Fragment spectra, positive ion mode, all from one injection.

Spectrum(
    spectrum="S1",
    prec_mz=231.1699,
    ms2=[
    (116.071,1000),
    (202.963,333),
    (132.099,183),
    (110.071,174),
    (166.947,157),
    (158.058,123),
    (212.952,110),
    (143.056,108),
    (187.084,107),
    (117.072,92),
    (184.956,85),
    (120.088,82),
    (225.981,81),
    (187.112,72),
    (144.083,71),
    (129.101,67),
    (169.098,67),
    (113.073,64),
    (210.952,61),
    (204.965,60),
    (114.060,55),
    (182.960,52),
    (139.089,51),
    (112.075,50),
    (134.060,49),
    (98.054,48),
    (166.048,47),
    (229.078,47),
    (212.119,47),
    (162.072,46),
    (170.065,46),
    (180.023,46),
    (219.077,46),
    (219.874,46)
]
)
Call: Likely formula C11H22N2O3 ([M+H]+, ion C11H23N2O3+). Some main peaks are unassigned, so the spectrum may be mixed. RT = 3.2 min

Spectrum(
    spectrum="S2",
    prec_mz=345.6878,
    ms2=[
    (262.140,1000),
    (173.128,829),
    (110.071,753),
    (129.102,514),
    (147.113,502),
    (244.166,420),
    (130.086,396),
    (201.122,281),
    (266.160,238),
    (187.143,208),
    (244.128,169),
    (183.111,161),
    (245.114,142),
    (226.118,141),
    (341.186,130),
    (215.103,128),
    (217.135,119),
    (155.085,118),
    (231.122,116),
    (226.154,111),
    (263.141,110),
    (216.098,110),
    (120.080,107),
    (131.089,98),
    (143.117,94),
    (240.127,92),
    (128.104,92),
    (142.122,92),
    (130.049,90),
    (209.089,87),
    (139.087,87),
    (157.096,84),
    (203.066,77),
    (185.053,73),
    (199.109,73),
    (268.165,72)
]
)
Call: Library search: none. Formula: undetermined. Low-mass fragments fit 143.117 C7H15N2O+, 139.087 C7H11N2O+, 130.086 C6H12NO2+, 130.049 C5H8NO3+, 129.102 C6H13N2O+, 120.080 C8H10N+, 110.071 C5H8N3+. Possible markers: 110.071 (histidine immonium). RT = 3.3 min

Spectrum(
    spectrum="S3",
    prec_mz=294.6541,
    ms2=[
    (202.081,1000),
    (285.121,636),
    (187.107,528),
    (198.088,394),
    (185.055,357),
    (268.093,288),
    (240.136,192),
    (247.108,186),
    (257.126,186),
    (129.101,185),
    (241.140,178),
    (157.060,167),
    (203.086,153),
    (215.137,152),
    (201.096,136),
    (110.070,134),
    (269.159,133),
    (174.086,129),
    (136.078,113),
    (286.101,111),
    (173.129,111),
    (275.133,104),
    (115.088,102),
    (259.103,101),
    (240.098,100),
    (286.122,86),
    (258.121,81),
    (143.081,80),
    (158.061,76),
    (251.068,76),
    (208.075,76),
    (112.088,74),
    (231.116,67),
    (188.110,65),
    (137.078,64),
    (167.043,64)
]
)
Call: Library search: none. Formula: undetermined. RT = 3.2 min

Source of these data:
Source: Cutibacterium acnes
MS platform: maXis
Strain: KPA171202
Material: culture supernatant
Treatment: monoculture
Extract: methanol-water (4:1)
Medium: BHI broth, anaerobic
Time: day 7
Dataset: C.acnes and S.aureus BHI coculture
